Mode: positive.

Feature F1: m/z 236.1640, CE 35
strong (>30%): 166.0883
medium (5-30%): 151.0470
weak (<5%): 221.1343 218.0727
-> Ion formula probably C14H22NO2+. Some main peaks are unassigned, so the spectrum may be mixed. RT 2505 s.

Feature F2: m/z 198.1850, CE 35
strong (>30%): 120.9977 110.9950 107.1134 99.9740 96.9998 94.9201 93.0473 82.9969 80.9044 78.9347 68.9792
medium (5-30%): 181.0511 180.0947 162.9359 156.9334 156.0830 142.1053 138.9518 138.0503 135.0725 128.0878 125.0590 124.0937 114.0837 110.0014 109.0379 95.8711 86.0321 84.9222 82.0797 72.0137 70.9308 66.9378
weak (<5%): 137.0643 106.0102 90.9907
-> Ion formula probably C12H24NO+. Some main peaks are unassigned, so the spectrum may be mixed. RT 2488 s.

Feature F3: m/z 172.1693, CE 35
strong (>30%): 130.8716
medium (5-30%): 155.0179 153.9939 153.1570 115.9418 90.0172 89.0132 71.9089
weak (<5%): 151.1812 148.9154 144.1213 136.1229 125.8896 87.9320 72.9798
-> Ion formula probably C10H22NO+. Some main peaks are unassigned, so the spectrum may be mixed. RT 2488 s.

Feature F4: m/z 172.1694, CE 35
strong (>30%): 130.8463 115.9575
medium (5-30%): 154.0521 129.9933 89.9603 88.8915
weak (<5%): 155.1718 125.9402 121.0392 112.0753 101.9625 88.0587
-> Ion formula probably C10H22NO+. This scan alone may not settle the call. Some main peaks are unassigned, so the spectrum may be mixed. The spectrum may be mixed. RT 2483 s.

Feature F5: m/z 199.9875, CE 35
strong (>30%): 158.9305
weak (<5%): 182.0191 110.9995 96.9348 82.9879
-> Reads as inorganic or metal-containing ion. This scan alone may not settle the call. RT 2481 s.

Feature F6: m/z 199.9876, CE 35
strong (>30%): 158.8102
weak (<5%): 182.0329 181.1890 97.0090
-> Reads as inorganic or metal-containing ion. This scan alone may not settle the call. RT 2484 s.

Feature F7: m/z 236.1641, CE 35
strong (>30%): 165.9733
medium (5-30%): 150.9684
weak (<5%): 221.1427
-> Ion formula probably C14H22NO2+. This scan alone may not settle the call. Some main peaks are unassigned, so the spectrum may be mixed. RT 2503 s.

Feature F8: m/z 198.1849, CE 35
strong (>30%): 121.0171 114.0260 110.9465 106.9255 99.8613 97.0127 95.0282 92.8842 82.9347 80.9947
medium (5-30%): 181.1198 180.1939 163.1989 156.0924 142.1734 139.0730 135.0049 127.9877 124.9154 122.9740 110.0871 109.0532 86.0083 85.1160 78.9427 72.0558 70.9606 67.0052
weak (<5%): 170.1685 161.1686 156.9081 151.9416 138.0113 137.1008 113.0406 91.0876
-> Ion formula probably C12H24NO+. Some main peaks are unassigned, so the spectrum may be mixed. RT 2486 s.

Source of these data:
Mass spectrometer: LTQ-FT (Thermo Fisher Scientific)
This injection: a blank or control run
Title: LC-MS analysis of parsley
